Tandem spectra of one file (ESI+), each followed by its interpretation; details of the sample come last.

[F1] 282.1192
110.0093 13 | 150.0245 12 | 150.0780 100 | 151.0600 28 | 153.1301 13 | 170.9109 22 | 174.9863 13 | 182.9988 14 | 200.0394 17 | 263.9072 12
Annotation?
Composition C11H16N5O4+; not identified further. This scan alone may not settle the call. Some main peaks are unassigned, so the spectrum may be mixed. Retention time: 36 s.

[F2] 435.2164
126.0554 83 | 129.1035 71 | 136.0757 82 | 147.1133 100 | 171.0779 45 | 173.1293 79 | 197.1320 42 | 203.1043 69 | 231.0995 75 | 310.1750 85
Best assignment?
No formula scored well. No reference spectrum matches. Retention time: 157 s.

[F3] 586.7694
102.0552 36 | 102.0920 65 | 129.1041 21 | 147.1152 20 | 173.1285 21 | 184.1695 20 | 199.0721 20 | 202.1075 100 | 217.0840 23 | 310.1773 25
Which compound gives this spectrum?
Low-mass fragments fit 129.1041 C6H13N2O+, 102.0552 C4H8NO2+. No formula scored well. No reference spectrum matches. Retention time: 167 s.

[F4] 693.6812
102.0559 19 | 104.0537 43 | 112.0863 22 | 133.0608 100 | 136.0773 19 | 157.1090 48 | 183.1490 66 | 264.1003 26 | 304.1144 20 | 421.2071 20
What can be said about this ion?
Low-mass fragments fit 102.0559 C4H8NO2+. No formula scored well. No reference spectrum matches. Retention time: 209 s.

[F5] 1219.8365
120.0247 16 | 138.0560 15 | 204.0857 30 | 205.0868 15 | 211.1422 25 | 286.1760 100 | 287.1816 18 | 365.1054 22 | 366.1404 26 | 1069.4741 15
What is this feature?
No formula scored well. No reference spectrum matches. Retention time: 235 s.

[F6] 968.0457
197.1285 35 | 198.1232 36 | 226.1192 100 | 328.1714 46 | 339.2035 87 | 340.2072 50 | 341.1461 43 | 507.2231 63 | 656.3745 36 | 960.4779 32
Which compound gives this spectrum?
No formula scored well. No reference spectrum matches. Retention time: 264 s.

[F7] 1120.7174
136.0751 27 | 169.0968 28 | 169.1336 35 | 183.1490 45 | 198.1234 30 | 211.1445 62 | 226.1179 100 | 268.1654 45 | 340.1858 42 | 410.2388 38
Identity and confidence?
No formula scored well. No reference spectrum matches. Retention time: 279 s.

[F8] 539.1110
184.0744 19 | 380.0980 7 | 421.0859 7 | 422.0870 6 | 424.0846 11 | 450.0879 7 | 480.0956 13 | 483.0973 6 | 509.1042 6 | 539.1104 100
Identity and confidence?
Mass differences fit CH2O to 509.1042. No formula scored well. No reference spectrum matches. Retention time: 330 s.

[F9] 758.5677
86.0968 6 "C5H12N+" | 125.0009 14 "C2H6O4P+" | 135.1076 6 | 148.9794 5 | 184.0742 100 | 184.0995 8 | 185.0771 8 | 352.8934 6 | 603.1121 6 | 758.5745 13 "C42H81NO8P+ (precursor)"
What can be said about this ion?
C42H81NO8P+; most likely C42H80NO8P as [M+H]+. No structure assigned. Class: Glycerophospholipids. Confidence 0.82. Retention time: 480 s.

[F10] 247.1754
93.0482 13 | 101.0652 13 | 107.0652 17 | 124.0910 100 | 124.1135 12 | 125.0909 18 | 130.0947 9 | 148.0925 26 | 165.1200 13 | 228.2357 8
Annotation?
The ion at 124.0910 would be the monomer if this is a proton-bound dimer. No formula scored well. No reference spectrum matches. Retention time: 593 s.

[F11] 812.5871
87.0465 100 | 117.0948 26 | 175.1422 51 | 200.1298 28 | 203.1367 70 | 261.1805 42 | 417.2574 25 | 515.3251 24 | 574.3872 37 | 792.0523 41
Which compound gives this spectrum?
Best ion formula, uncertain: C43H83NNaO11+. Another ion of the same compound would help confirm this. Some main peaks are unassigned, so the spectrum may be mixed. Retention time: 607 s.

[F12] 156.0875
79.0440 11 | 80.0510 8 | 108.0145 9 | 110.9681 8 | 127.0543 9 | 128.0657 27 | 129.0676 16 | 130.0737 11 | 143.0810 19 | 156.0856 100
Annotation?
Low-mass fragments fit 80.0510 C5H6N+. No formula scored well. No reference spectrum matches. Retention time: 621 s.

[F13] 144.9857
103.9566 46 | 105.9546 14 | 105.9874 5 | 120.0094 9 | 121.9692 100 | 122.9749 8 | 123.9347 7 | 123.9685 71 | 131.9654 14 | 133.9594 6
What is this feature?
Likely inorganic or metal-containing ion. Confidence 0.80. Retention time: 732 s.

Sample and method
Organism or sample type: Homo sapiens
Acquired on: maXis
Method: RPLC positive mode, maXis impact HD
Material: breast milk
Data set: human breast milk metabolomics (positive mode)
